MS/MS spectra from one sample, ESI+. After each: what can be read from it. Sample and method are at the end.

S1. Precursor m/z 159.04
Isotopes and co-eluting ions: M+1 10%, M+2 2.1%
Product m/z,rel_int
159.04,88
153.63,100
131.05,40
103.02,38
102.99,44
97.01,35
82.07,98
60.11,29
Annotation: Best ion formula, uncertain: C10H7O2+. This spectrum alone may not be enough to confirm it. RT 982 s. Energy setting: 15.

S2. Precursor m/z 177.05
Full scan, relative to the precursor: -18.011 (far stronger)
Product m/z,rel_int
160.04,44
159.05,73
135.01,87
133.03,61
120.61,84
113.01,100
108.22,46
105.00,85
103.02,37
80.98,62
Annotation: Best ion formula, uncertain: C10H9O3+. This spectrum alone may not be enough to confirm it. RT 969 s. Energy setting: 15.

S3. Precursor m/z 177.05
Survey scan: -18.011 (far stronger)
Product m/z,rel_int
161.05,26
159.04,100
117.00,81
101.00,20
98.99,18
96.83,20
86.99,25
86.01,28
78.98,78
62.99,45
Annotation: Best ion formula, uncertain: C10H9O3+. This spectrum alone may not be enough to confirm it. RT 914 s. Energy setting: 15.

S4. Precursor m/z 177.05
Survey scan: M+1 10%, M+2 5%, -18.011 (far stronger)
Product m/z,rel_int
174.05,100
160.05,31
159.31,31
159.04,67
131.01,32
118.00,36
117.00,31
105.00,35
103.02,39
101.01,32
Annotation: Best ion formula, uncertain: C10H9O3+. This spectrum alone may not be enough to confirm it. RT 944 s. Energy setting: 15.

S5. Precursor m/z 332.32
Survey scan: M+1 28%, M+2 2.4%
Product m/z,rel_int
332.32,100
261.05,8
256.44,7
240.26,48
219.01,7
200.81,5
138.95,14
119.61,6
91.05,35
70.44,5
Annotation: Best ion formula, uncertain: C19H42NO3+. This spectrum alone may not be enough to confirm it. RT 1064 s. Energy setting: 15.

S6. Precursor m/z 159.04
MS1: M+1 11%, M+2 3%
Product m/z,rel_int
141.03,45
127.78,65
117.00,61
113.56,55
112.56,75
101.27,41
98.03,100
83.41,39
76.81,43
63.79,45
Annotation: Best ion formula, uncertain: C10H7O2+. This spectrum alone may not be enough to confirm it. RT 878 s. Energy setting: 15.

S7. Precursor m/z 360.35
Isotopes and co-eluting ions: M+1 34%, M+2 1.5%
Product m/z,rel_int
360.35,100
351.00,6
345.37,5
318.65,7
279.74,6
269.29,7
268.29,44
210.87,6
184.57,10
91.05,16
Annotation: Best ion formula, uncertain: C21H46NO3+. This spectrum alone may not be enough to confirm it. RT 1298 s. Energy setting: 15.

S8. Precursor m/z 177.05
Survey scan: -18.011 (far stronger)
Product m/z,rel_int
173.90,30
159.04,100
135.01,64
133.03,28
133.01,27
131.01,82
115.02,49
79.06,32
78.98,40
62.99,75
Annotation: Best ion formula, uncertain: C10H9O3+. This spectrum alone may not be enough to confirm it. RT 884 s. Energy setting: 15.

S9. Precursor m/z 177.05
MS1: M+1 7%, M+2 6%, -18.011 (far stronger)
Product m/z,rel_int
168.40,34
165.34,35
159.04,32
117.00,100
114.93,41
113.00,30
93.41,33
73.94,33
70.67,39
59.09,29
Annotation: Best ion formula, uncertain: C10H9O3+. This spectrum alone may not be enough to confirm it. RT 894 s. Energy setting: 15.

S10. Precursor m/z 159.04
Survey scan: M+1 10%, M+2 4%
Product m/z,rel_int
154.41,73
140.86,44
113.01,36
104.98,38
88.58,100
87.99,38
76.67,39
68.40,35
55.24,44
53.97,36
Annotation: Best ion formula, uncertain: C10H7O2+. This spectrum alone may not be enough to confirm it. RT 940 s. Energy setting: 15.

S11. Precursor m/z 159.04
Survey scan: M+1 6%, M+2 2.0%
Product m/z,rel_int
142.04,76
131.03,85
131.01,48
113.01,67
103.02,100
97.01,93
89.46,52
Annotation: Best ion formula, uncertain: C10H7O2+. This spectrum alone may not be enough to confirm it. RT 1117 s. Energy setting: 15.

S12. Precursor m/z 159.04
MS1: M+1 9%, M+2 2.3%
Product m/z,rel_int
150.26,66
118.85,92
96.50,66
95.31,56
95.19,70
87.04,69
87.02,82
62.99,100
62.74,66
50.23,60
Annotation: Best ion formula, uncertain: C10H7O2+. This spectrum alone may not be enough to confirm it. RT 918 s. Energy setting: 15.

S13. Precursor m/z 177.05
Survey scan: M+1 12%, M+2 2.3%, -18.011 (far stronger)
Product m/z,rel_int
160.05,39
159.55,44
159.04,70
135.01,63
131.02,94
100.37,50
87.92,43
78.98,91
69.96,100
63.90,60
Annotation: Best ion formula, uncertain: C10H9O3+. This spectrum alone may not be enough to confirm it. RT 821 s. Energy setting: 15.

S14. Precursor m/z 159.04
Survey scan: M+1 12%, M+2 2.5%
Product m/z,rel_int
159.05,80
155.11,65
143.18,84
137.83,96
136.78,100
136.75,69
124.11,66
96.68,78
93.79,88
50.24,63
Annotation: Best ion formula, uncertain: C10H7O2+. This spectrum alone may not be enough to confirm it. RT 827 s. Energy setting: 15.

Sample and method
Instrument: Waters SYNAPT G2-S
